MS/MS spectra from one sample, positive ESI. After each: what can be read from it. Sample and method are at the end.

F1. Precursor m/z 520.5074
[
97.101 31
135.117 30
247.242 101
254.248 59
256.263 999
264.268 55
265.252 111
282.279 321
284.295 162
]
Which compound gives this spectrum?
[M+H]+ of C34H65NO2; a weak lead is N-hexadecanoyloctadec-9-enamide, CCCCCCCCC=CCCCCCCCC(=O)NC(=O)CCCCCCCCCCCCCCC or something close to it. Likely class: Fatty Acyls. It comes off at 62.5 min.
Peak assignments: 247.242 C18H31+; 254.248 C16H32NO+; 256.263 C16H34NO+; 264.268 C18H34N+; 265.252 C18H33O+; 282.279 C18H36NO+; 284.295 C18H38NO+
Chance of each structure for C34H65NO2 [M+H]+: N-hexadecanoyloctadec-9-enamide, CCCCCCCCC=CCCCCCCCC(=O)NC(=O)CCCCCCCCCCCCCCC 0.61; other 0.39

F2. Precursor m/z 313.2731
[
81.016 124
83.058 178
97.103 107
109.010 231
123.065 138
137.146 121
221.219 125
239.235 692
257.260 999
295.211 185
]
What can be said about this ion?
Ion formula C19H37O3+; adduct and structure open. This scan alone may not settle the call. Much of the strong signal is not assigned to this ion. It comes off at 63.2 min.

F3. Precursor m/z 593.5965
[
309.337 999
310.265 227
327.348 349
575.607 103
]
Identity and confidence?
Best ion formula, uncertain: C38H77N2O2+. This scan alone may not settle the call. It comes off at 62.7 min.

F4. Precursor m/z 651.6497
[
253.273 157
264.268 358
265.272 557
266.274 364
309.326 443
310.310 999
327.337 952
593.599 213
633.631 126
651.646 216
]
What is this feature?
Likely inorganic or metal-containing ion. This scan alone may not settle the call. It comes off at 62.7 min.

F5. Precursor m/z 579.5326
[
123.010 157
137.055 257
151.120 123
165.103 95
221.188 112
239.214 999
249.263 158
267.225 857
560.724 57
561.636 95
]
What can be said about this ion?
Ion formula C37H71O4+; adduct and structure open. This scan alone may not settle the call. Much of the strong signal is not assigned to this ion. It comes off at 63.3 min.

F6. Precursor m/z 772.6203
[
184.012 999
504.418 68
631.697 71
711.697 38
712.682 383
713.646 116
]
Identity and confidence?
Best ion formula, uncertain: C44H87NO7P+. This ion alone may not settle the call. It comes off at 62.1 min.
Peak assignments: 504.418 C28H59NO4P+

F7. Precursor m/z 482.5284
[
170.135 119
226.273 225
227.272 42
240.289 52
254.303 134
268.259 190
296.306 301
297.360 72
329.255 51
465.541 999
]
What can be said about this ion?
Ion formula C32H68NO+; adduct and structure open. This scan alone may not settle the call. It comes off at 62.5 min.

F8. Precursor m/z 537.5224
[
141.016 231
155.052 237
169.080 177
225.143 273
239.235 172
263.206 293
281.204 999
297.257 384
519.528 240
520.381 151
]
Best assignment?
Unassigned. It comes off at 63.3 min.

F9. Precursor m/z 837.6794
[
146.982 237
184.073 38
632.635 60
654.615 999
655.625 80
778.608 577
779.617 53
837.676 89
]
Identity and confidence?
Likely the lipid SM 42:1;O2 (C47H95N2O6P, [M+Na]+). It comes off at 61.9 min.
Peak assignments: 146.982 C2H5NaO4P+; 632.635 C42H82NO2+; 654.615 C42H81NNaO2+; 778.608 C44H86NNaO6P+ (C3H9N lost); 837.676 C47H95N2NaO6P+ (precursor)

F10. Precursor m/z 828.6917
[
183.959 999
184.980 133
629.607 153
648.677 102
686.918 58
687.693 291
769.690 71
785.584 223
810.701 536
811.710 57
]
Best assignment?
Best ion formula, uncertain: C48H94NO9+. This scan alone may not settle the call. Much of the strong signal is not assigned to this ion. It comes off at 62.6 min.

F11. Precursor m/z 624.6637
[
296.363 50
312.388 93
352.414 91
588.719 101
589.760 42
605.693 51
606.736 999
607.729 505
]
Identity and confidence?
Best ion formula, uncertain: C41H86NO2+. This scan alone may not settle the call. It comes off at 63.1 min.

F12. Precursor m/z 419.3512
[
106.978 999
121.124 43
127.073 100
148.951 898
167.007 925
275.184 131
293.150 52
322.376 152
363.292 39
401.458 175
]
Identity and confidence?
Ion formula C27H47O3+; adduct and structure open. This scan alone may not settle the call. Much of the strong signal is not assigned to this ion. It comes off at 62.3 min.

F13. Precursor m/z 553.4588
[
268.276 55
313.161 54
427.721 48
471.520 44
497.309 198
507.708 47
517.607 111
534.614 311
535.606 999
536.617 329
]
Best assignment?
Best ion formula, uncertain: C35H62NaO3+. This ion alone may not settle the call. It comes off at 62.3 min.

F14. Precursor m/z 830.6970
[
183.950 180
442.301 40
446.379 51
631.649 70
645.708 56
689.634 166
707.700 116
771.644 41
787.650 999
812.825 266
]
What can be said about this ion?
Best ion formula, uncertain: C48H97NO7P+. This scan alone may not settle the call. It comes off at 62.7 min.

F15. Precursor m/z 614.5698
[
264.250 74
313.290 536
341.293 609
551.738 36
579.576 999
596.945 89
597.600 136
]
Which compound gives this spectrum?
Ion formula C37H76NO5+; adduct and structure open. It comes off at 63.3 min.

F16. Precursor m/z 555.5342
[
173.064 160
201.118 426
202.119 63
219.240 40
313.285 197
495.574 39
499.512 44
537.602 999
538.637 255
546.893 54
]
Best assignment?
Best ion formula, uncertain: C35H71O4+. This scan alone may not settle the call. Much of the strong signal is not assigned to this ion. It comes off at 63.4 min.

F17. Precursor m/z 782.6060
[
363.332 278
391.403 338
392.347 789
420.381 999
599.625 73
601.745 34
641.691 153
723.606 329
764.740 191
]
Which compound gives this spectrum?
Ion formula C45H85NO7P+; adduct and structure open. This scan alone may not settle the call. It comes off at 62.4 min.

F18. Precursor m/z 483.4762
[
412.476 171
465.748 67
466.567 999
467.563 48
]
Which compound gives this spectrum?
Best ion formula, uncertain: C31H63O3+. This scan alone may not settle the call. Much of the strong signal is not assigned to this ion. It comes off at 62.8 min.

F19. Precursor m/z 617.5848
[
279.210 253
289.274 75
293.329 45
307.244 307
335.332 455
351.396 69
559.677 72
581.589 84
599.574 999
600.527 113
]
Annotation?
Best ion formula, uncertain: C41H77O3+. It comes off at 63.2 min.

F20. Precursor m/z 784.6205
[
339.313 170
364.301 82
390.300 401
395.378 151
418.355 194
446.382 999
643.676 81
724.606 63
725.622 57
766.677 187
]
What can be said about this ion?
Best ion formula, uncertain: C45H87NO7P+. This scan alone may not settle the call. It comes off at 63.1 min.

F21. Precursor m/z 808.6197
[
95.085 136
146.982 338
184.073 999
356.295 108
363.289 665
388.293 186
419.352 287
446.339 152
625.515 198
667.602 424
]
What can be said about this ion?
Best ion formula, uncertain: C47H87NO7P+. Likely class: Glycerophospholipids. It comes off at 62.0 min.
Peak assignments: 95.085 C7H11+; 184.073 C5H15NO4P+; 356.295 C24H38NO+; 363.289 C23H39O3+; 419.352 C27H47O3+; 446.339 C24H49NO4P+; 625.515 C34H74O7P+; 667.602 C45H79O3+

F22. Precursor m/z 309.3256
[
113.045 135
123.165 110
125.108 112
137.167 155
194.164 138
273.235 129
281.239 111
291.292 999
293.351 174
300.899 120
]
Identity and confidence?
Best ion formula, uncertain: C20H41N2+. Much of the strong signal is not assigned to this ion. It comes off at 62.9 min.

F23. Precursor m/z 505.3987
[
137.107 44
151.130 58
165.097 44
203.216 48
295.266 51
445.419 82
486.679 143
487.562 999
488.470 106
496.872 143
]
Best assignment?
Best ion formula, uncertain: C30H53N2O4+. This scan alone may not settle the call. Much of the strong signal is not assigned to this ion. It comes off at 62.5 min.

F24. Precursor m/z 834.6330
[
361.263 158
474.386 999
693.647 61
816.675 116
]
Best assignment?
Ion formula C49H89NO7P+; adduct and structure open. Likely class: Glycerophospholipids. This scan alone may not settle the call. It comes off at 63.3 min.

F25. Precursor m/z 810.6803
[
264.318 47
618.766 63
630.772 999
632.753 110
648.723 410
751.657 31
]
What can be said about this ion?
Ion formula C48H92NO8+; adduct and structure open. This scan alone may not settle the call. Much of the strong signal is not assigned to this ion. It comes off at 62.6 min.

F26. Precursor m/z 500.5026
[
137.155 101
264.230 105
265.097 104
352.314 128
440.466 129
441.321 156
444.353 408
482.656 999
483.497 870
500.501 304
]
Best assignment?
Best ion formula, uncertain: C31H66NO3+. This scan alone may not settle the call. Much of the strong signal is not assigned to this ion. It comes off at 62.6 min.

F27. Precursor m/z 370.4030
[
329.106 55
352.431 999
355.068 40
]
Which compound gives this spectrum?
Best ion formula, uncertain: C24H52NO+. This scan alone may not settle the call. Much of the strong signal is not assigned to this ion. It comes off at 62.0 min.

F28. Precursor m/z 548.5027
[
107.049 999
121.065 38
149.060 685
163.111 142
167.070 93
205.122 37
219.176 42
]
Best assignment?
Likely Irganox 1076, CCCCCCCCCCCCCCCCCCOC(=O)CCc1cc(C(C)(C)C)c(O)c(C(C)(C)C)c1 or a close isomer (C35H62O3, [M+NH4]+). Likely class: Fatty Acyls. It comes off at 62.2 min.
Peak assignments: 107.049 C7H7O+; 149.060 C9H9O2+; 163.111 C11H15O+; 167.070 C9H11O3+
Chance of each structure for C35H62O3 [M+NH4]+: Irganox 1076, CCCCCCCCCCCCCCCCCCOC(=O)CCc1cc(C(C)(C)C)c(O)c(C(C)(C)C)c1 0.81; other 0.19

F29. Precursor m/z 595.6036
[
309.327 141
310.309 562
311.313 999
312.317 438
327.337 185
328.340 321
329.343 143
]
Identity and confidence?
Best ion formula, uncertain: C38H77N2O2+. The selected precursor is its M+2 isotope peak. It comes off at 62.7 min.

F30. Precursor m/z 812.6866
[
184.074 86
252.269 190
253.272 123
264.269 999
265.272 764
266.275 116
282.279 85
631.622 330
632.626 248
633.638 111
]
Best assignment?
Best ion formula, uncertain: C48H95NO6P+. This ion alone may not settle the call. It comes off at 62.7 min.

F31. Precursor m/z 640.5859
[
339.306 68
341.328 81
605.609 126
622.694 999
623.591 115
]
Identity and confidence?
Best ion formula, uncertain: C39H78NO5+. This scan alone may not settle the call. Much of the strong signal is not assigned to this ion. It comes off at 63.4 min.

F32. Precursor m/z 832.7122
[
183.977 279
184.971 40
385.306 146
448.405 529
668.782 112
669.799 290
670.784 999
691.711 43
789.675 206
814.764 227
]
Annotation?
Best ion formula, uncertain: C48H96NO9+. The selected precursor is its M+2 isotope peak. It comes off at 63.4 min.

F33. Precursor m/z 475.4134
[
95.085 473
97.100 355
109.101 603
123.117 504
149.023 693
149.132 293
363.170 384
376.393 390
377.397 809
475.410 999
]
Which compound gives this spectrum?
Best ion formula, uncertain: C31H55O3+. This scan alone may not settle the call. It comes off at 62.3 min.

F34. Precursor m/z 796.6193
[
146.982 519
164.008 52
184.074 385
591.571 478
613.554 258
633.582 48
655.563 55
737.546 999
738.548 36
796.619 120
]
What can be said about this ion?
Best ion formula, uncertain: C44H88NNaO7P+. It comes off at 62.1 min.
Peak assignments: 146.982 C2H5NaO4P+; 164.008 C2H8NNaO4P+; 591.571 C39H75O3+; 633.582 C41H77O4+; 737.546 C41H79NaO7P+ (C3H9N lost); 796.619 C44H88NNaO7P+ (precursor)

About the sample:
Sample origin: Homo sapiens
Acquired on: LTQ Orbitrap Velos
Preparation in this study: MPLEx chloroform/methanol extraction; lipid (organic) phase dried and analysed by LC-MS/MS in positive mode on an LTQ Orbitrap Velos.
Method: lipidomics, positive mode
Material: Calu-3 2B4 cells
Treatment: MERS-CoV delta35 mutant infection
Time: 7 hours
Study: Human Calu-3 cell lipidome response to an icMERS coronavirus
